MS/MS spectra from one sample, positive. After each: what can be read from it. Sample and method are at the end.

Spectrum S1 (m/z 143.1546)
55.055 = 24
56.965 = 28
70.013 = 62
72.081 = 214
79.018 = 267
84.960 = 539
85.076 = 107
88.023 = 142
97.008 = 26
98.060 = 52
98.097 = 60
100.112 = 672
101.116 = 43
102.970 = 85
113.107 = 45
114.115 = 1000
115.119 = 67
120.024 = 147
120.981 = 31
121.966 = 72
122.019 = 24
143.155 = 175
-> Ion C8H19N2+, likely [M+H]+ of C8H18N2; structure open. Confidence 0.74. Observed at 3.0 min.
Peaks: 143.155 C8H19N2+ precursor | 113.107 C6H13N2+ loss of C2H6 | 100.112 C6H14N+ loss of C2H5N | 98.097 C6H12N+ loss of C2H7N | 85.076 C4H9N2+ loss of C4H10 | 72.081 C4H10N+ loss of C4H9N

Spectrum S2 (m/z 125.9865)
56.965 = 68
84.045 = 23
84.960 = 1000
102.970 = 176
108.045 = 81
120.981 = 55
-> Probably not a sample metabolite as such: calcium adduct ion, CaC3H4NO2+. Confidence 0.65. Observed at 3.0 min.

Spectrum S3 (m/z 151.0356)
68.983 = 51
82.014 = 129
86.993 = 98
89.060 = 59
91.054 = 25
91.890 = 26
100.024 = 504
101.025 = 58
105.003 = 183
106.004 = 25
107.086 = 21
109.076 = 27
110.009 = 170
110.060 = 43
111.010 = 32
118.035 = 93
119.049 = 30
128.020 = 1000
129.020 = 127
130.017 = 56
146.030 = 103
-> Probably not a sample metabolite as such: magnesium adduct ion, MgC5H7N2O2+. Confidence 0.79. Observed at 3.0 min.

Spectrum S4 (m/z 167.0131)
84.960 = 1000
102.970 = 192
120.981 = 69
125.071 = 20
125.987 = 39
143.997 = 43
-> Likely inorganic or metal-containing ion. Confidence 0.80. Observed at 2.9 min.

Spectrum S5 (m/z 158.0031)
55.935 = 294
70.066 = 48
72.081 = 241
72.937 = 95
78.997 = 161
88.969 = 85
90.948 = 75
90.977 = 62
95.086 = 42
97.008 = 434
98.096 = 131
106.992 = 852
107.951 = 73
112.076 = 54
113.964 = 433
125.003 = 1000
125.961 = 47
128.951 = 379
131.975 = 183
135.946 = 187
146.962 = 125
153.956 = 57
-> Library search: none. Formula: undetermined. Observed at 2.9 min.

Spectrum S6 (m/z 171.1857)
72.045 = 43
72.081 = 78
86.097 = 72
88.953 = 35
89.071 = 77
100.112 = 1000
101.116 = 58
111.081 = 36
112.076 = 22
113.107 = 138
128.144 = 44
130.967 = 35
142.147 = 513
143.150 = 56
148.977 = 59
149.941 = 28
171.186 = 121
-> Ion C10H23N2+, likely [M+H]+ of C10H22N2; structure open. Confidence 0.89. Observed at 3.1 min.
Peaks: 171.186 C10H23N2+ precursor | 128.144 C8H18N+ loss of C2H5N | 113.107 C6H13N2+ loss of C4H10 | 100.112 C6H14N+ loss of C4H9N | 86.097 C5H12N+ loss of C5H11N | 72.081 C4H10N+ loss of C6H13N
Structure candidates for C10H22N2 [M+H]+, most likely first: 17% N,N,N',N'-tetraethylethene-1,2-diamine, CCN(C=CN(CC)CC)CC | 83% other

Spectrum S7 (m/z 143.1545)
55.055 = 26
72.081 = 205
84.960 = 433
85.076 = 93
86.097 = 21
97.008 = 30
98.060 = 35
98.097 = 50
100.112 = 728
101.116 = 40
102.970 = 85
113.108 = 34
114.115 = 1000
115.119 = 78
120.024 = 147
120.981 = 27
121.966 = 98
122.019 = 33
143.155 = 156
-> Ion C8H19N2+, likely [M+H]+ of C8H18N2; structure open. Confidence 0.74. Observed at 3.2 min.
Peaks: 143.155 C8H19N2+ precursor | 100.112 C6H14N+ loss of C2H5N | 98.097 C6H12N+ loss of C2H7N | 85.076 C4H9N2+ loss of C4H10 | 72.081 C4H10N+ loss of C4H9N

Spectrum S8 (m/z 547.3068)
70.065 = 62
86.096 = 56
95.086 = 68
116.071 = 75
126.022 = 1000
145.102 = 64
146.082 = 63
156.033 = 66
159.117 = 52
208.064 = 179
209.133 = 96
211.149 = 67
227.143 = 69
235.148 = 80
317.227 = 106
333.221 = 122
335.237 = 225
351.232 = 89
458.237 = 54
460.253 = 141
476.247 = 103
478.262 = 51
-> Tentative composition C26H47N2O8S+. A better scan would help confirm this. Confidence 0.73. Observed at 3.0 min.
Peaks: 476.247 C26H38NO5S+ loss of H9NO3 | 458.237 C26H36NO4S+ loss of H11NO4 | 227.143 C16H19O+ | 211.149 C16H19+ | 208.064 C7H14NO4S+ | 159.117 C12H15+ | 156.033 C3H10NO4S+ | 146.082 C6H12NO3+ | 145.102 C11H13+ | 126.022 C2H8NO3S+ | 116.071 C5H10NO2+ | 95.086 C7H11+ | 86.096 C5H12N+ | 70.065 C4H8N+

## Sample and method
Organism: Mus musculus
MS platform: Q Exactive
Study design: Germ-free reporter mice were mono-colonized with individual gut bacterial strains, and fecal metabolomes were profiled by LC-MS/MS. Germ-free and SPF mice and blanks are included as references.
Material: feces
Title: Mono-Colonized GF Reporter Mice
